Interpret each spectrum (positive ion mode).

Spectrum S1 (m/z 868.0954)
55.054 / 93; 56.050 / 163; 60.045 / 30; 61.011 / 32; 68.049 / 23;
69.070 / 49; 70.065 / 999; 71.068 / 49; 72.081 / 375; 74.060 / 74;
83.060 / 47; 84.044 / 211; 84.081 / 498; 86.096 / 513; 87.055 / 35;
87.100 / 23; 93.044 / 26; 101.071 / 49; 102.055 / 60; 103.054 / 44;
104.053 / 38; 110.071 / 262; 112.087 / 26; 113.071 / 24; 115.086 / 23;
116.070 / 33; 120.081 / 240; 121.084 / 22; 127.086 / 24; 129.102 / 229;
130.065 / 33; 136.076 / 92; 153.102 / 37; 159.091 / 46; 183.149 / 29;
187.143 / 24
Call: Fragments with one fitting formula: 136.076 C8H10NO+, 110.071 C5H8N3+, 102.055 C4H8NO2+, 86.096 C5H12N+, 84.081 C5H10N+, 84.044 C4H6NO+, 74.060 C3H8NO+, 72.081 C4H10N+, 70.065 C4H8N+, 56.050 C3H6N+, 55.054 C4H7+. Eluted at 308 s.

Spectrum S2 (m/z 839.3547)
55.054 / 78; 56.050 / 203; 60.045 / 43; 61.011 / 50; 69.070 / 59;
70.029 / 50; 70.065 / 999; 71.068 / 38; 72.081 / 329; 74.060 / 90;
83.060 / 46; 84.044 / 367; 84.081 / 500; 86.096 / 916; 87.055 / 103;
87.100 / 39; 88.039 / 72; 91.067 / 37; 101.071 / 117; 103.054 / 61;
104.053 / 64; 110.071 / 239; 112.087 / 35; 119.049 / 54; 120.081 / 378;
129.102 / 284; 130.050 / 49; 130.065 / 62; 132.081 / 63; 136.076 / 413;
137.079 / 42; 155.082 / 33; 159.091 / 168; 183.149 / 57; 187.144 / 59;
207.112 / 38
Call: Fragments with one fitting formula: 159.091 C10H11N2+, 136.076 C8H10NO+, 132.081 C9H10N+, 130.065 C9H8N+, 110.071 C5H8N3+, 103.054 C8H7+, 101.071 C4H9N2O+, 88.039 C3H6NO2+, 87.055 C3H7N2O+, 86.096 C5H12N+, 84.081 C5H10N+, 84.044 C4H6NO+, 74.060 C3H8NO+, 72.081 C4H10N+, 70.065 C4H8N+, 70.029 C3H4NO+, 69.070 C5H9+, 56.050 C3H6N+, 55.054 C4H7+. Eluted at 308 s.

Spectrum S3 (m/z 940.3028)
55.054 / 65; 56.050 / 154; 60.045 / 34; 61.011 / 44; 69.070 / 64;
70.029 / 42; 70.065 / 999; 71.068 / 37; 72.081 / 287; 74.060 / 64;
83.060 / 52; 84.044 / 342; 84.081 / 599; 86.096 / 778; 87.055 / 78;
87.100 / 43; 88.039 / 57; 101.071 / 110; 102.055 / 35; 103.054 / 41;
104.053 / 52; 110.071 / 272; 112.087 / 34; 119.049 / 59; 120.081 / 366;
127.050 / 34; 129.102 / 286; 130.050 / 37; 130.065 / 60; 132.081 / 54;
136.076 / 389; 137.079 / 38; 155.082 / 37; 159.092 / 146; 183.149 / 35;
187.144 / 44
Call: Fragments with one fitting formula: 159.092 C10H11N2+, 136.076 C8H10NO+, 132.081 C9H10N+, 130.065 C9H8N+, 110.071 C5H8N3+, 101.071 C4H9N2O+, 88.039 C3H6NO2+, 87.055 C3H7N2O+, 86.096 C5H12N+, 84.081 C5H10N+, 84.044 C4H6NO+, 83.060 C4H7N2+, 74.060 C3H8NO+, 72.081 C4H10N+, 70.065 C4H8N+, 69.070 C5H9+, 56.050 C3H6N+, 55.054 C4H7+. Eluted at 308 s.

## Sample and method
Species: Mus musculus
Acquired on: Q Exactive
Extract: 70% methanol
Genotype: wild type
Material: liver
Data set: BAAT knockout mouse metabolome
